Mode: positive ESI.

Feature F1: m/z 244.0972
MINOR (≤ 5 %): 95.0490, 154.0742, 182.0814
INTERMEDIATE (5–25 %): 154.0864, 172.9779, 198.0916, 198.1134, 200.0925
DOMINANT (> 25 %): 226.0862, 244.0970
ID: C14H14NO3+; most likely C14H13NO3 as [M+H]+. No structure assigned. Confidence 0.72. Eluted at 69 s.
Peak formulas, by exact mass: 95.0490: C6H7O+ | 198.0916: C13H12NO+ (loss of CH2O2) | 226.0862: C14H12NO2+ (loss of H2O) | 244.0970: C14H14NO3+ (precursor)
Ranked candidates for C14H13NO3 [M+H]+: 4% 2-amino-4-(4-methoxyphenyl)benzoic acid, COc1ccc(-c2ccc(C(=O)O)c(N)c2)cc1 | 4% Cc1cc2c3c(c1)c(=O)c(C(=O)O)cn3CCC2 | 3% O=C1CCC23OC=CC2C(O)c2ccccc2N13 | 89% other

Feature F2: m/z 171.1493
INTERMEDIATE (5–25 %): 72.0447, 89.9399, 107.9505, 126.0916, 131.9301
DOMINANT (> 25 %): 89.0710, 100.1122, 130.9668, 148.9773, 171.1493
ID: Tentative composition C9H19N2O+. Some main peaks are unassigned, so the spectrum may be mixed. Eluted at 73 s.

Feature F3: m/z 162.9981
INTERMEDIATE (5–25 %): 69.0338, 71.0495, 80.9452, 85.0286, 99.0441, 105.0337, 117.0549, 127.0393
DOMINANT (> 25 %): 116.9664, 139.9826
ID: Likely inorganic or metal-containing ion. This scan alone may not settle the call. Confidence 0.78. Eluted at 74 s.

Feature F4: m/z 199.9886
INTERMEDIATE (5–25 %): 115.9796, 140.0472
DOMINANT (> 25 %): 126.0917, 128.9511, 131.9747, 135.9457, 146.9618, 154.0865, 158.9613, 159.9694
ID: Likely inorganic or metal-containing ion. Confidence 0.80. Eluted at 74 s.

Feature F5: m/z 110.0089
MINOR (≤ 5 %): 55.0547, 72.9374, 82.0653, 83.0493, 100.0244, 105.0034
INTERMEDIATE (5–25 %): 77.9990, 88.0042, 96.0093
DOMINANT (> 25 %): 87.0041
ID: Probably not a sample metabolite as such: magnesium adduct ion, MgC3H4NO2+. Confidence 0.94. Eluted at 74 s.

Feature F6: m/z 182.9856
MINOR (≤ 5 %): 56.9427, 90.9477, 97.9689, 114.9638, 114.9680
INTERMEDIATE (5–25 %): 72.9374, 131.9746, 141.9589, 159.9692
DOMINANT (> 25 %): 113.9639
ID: Likely inorganic or metal-containing ion. Confidence 0.80. Eluted at 77 s.

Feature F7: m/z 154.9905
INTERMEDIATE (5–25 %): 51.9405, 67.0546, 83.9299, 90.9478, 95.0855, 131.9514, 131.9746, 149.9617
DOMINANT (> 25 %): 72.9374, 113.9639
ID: Likely inorganic or metal-containing ion. Confidence 0.80. Eluted at 78 s.

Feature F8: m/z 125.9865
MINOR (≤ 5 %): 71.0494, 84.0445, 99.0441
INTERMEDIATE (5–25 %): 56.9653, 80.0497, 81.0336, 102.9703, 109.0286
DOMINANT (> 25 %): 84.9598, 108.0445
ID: Probably not a sample metabolite as such: calcium adduct ion, CaC3H4NO2+. Confidence 0.65. Eluted at 79 s.

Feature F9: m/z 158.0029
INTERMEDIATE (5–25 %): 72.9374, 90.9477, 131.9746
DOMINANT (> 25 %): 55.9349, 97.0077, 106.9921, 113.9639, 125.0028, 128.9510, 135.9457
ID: Probably not a sample metabolite as such: iron adduct ion, FeC5H10O2+. Confidence 0.97. Eluted at 80 s.

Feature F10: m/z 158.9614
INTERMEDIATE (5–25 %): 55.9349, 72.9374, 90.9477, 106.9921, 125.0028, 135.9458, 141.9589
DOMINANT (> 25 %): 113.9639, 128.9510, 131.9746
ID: Likely inorganic or metal-containing ion. Confidence 0.80. Eluted at 80 s.

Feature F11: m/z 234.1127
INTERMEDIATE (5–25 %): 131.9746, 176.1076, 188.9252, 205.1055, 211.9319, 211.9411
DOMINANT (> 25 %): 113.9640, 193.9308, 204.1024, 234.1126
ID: The ion is C13H16NO3+. This scan alone may not settle the call. Some main peaks are unassigned, so the spectrum may be mixed. Eluted at 82 s.

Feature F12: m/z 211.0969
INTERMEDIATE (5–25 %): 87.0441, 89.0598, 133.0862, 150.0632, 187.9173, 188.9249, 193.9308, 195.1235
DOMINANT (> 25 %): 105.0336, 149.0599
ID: [M+H]+ of C11H14O4; a weak lead is 2-(2-Hydroxyethoxy)ethyl benzoate, O=C(OCCOCCO)c1ccccc1 or something close to it. Confidence 0.52. Eluted at 83 s.
Peak formulas, by exact mass: 87.0441: C4H7O2+ | 89.0598: C4H9O2+ | 105.0336: C7H5O+ | 149.0599: C9H9O2+ (loss of C2H6O2)
Ranked candidates for C11H14O4 [M+H]+: 43% 2-(2-Hydroxyethoxy)ethyl benzoate, O=C(OCCOCCO)c1ccccc1 | 57% other

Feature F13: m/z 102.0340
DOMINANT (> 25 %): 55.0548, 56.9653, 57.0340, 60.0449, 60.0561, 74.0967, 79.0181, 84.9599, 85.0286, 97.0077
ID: No formula scored well. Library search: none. Eluted at 83 s.

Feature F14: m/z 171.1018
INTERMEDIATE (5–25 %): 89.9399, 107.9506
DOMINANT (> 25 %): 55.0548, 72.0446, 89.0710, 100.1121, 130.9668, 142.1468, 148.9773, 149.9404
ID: C9H15O3+; most likely C9H14O3 as [M+H]+. No structure assigned. Some main peaks are unassigned, so the spectrum may be mixed. Eluted at 85 s.

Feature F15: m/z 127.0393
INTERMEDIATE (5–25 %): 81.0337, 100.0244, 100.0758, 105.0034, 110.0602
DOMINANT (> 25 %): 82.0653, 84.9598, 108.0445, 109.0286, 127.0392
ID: Tentative composition C6H7O3+. This scan alone may not settle the call. Eluted at 86 s.

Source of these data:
Instrument: Q Exactive
Study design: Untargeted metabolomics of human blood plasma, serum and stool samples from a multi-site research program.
Sample: run type: standard
Data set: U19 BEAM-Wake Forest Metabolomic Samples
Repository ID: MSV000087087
